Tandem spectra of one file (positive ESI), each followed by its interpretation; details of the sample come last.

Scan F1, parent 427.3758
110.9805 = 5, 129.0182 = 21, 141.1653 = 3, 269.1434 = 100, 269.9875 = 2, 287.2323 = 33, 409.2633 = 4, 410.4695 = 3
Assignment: Composition C26H51O4+; not identified further. This scan alone may not settle the call. Much of the strong signal is not assigned to this ion. Retention time: 2.6 min.

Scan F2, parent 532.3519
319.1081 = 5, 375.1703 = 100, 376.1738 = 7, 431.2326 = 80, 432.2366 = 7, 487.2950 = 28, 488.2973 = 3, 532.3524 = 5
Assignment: Neutral losses: C2H7N to 487.2950. Formula candidates: C31H51NO4P+ (79% of fragment height). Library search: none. Retention time: 2.6 min.

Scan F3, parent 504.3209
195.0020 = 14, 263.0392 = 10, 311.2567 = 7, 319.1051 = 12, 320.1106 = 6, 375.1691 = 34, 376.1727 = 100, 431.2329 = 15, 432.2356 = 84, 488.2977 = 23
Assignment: Tentative composition C29H47NO4P+. Another ion of the same compound would help confirm this. Much of the strong signal is not assigned to this ion. Retention time: 2.8 min.

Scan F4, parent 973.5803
262.9951 = 4, 319.0406 = 11, 375.1217 = 52 (C23H19O5+), 375.8571 = 3, 431.1832 = 40 (C27H27O5+), 431.8945 = 2, 487.2806 = 100, 487.8872 = 5
Assignment: C58H87O8P2+; most likely C29H43O4P as [2M+H]+. No structure assigned. Another ion of the same compound would help confirm this. Estimated probability 0.71. Retention time: 2.8 min.

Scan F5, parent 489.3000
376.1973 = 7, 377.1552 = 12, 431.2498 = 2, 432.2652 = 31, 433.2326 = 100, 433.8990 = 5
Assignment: Tentative composition C29H44O4P+. What was isolated is the M+2 isotope of that ion. Retention time: 2.9 min.

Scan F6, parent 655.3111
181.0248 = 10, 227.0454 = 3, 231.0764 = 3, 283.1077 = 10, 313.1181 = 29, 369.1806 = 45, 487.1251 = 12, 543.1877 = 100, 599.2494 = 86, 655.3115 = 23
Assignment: Neutral losses: C4H8 to 599.2494. Formula candidates: C40H44N2NaO5+ (100% of fragment height). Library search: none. Retention time: 2.9 min.

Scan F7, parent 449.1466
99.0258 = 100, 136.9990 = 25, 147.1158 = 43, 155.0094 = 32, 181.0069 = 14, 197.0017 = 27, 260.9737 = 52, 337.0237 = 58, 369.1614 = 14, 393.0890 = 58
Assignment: Tentative composition C19H31O8P2+. This scan alone may not settle the call. Retention time: 2.9 min.

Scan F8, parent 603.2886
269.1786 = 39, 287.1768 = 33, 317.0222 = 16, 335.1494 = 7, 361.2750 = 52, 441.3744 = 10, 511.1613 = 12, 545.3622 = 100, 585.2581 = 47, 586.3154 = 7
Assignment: Tentative composition C29H48O11P+. This scan alone may not settle the call. Much of the strong signal is not assigned to this ion. Retention time: 3.0 min.

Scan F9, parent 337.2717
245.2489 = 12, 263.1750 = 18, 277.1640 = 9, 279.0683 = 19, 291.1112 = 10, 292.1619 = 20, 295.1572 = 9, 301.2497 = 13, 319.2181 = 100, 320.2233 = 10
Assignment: Tentative composition C21H37O3+. Much of the strong signal is not assigned to this ion. Retention time: 3.1 min.

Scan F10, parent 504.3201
319.1075 = 6 (C17H20O4P+), 375.1700 = 100 (C21H28O4P+), 431.2321 = 61 (C25H36O4P+ loss of C4H11N), 487.2945 = 15 (C29H44O4P+ loss of NH3)
Assignment: Tentative composition C29H47NO4P+. Estimated probability 0.59. Retention time: 3.1 min.
Chance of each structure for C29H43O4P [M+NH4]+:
CC(C)(C)c1cc2c(c(C(C)(C)C)c1)OP(=O)(O)Oc1c(cc(C(C)(C)C)cc1C(C)(C)C)C2 0.29
something else 0.71

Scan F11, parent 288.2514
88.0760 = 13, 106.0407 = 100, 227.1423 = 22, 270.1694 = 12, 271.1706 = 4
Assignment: Tentative composition C16H34NO3+. This scan alone may not settle the call. Retention time: 3.1 min.

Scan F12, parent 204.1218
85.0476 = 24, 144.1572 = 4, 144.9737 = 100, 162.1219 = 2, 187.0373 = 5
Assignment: Tentative composition C9H18NO4+. This scan alone may not settle the call. Much of the strong signal is not assigned to this ion. Retention time: 3.4 min.

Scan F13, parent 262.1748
116.0701 = 37 (C5H10NO2+), 129.1378 = 1, 130.0856 = 8 (C6H12NO2+), 133.0963 = 2 (C5H13N2O2+), 155.1172 = 1, 187.1432 = 2 (C9H19N2O2+ loss of C2H5NO2), 198.1225 = 17 (C9H16N3O2+ loss of C2H8O2), 230.1486 = 32 (C10H20N3O3+ loss of CH4O), 245.1484 = 4 (C11H21N2O4+ loss of NH3), 262.1749 = 100 (C11H24N3O4+ precursor)
Assignment: C11H24N3O4+; most likely C11H23N3O4 as [M+H]+. No structure assigned. Estimated probability 0.88. Retention time: 3.4 min.
Chance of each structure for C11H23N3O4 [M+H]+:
COC(=O)NCCCCNCCCNC(=O)OC (in silico) 0.22
something else 0.78

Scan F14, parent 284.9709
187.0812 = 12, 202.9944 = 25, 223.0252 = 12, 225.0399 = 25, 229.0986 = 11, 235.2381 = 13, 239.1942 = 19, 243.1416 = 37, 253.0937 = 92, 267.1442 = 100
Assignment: Reads as inorganic or metal-containing ion. This scan alone may not settle the call. Estimated probability 0.78. Retention time: 3.5 min.

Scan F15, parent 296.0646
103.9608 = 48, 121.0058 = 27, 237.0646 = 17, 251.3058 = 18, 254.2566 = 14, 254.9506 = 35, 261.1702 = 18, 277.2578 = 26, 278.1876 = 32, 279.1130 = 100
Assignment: Tentative composition C8H20KNO6P+. This scan alone may not settle the call. Much of the strong signal is not assigned to this ion. Retention time: 3.5 min.

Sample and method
Organism: Mus musculus
Instrument: LTQ Orbitrap Velos
Study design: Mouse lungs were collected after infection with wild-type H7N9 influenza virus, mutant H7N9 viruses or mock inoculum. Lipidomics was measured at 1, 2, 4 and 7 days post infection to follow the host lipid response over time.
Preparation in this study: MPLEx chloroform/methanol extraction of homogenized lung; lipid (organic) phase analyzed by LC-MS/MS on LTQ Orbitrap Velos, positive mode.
Material: lung
Method: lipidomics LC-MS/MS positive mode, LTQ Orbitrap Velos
Time: 1 days
Data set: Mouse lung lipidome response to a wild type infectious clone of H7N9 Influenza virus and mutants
